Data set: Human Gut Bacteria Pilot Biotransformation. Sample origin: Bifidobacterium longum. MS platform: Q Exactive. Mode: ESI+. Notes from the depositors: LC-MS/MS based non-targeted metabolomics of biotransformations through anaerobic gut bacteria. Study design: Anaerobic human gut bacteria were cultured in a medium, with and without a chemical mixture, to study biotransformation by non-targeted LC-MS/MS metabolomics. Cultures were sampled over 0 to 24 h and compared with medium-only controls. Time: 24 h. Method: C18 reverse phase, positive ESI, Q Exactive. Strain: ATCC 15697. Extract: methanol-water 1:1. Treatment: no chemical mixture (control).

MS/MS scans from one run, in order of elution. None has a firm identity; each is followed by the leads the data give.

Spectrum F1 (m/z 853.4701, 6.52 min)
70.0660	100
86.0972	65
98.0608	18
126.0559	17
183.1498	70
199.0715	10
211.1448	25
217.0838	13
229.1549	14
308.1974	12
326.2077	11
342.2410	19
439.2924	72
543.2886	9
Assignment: Low-mass fragments fit 126.0559 C6H8NO2+, 98.0608 C5H8NO+, 86.0972 C5H12N+, 70.0660 C4H8N+. No confident formula. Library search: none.

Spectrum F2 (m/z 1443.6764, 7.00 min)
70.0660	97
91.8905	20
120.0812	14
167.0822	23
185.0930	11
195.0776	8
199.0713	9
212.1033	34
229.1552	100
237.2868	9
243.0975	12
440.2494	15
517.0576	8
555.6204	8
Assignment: Low-mass fragments fit 167.0822 C8H11N2O2+, 120.0812 C8H10N+, 70.0660 C4H8N+. No confident formula. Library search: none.

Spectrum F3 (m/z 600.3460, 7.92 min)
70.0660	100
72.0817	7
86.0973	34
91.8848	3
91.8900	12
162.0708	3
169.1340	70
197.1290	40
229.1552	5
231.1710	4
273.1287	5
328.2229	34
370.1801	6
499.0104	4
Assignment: Low-mass fragments fit 169.1340 C9H17N2O+, 86.0973 C5H12N+, 72.0817 C4H10N+, 70.0660 C4H8N+. No confident formula. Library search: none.

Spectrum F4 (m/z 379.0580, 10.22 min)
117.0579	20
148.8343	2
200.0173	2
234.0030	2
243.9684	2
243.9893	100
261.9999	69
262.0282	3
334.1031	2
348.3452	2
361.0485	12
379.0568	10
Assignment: Neutral losses: H2O to 361.0485. Tentative formulas, best first: C11H17N4O7P2+ 0.38; C14H16N2NaO7S+ 0.09. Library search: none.

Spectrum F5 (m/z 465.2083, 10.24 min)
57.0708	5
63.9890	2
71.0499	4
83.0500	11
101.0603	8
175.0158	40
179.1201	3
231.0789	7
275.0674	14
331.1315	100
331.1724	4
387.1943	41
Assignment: Low-mass fragments fit 101.0603 C5H9O2+, 83.0500 C5H7O+. No confident formula. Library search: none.

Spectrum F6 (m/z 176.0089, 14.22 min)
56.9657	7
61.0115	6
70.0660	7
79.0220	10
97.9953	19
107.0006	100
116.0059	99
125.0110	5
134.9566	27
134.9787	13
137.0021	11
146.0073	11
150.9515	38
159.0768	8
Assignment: No confident formula. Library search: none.

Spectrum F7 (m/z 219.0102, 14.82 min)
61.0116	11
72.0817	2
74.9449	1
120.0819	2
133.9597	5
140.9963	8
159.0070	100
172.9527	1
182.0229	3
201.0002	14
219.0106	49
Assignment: Neutral losses: H2O to 201.0002. Tentative formulas, best first: C6H8ClN4OS+ 0.13. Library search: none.
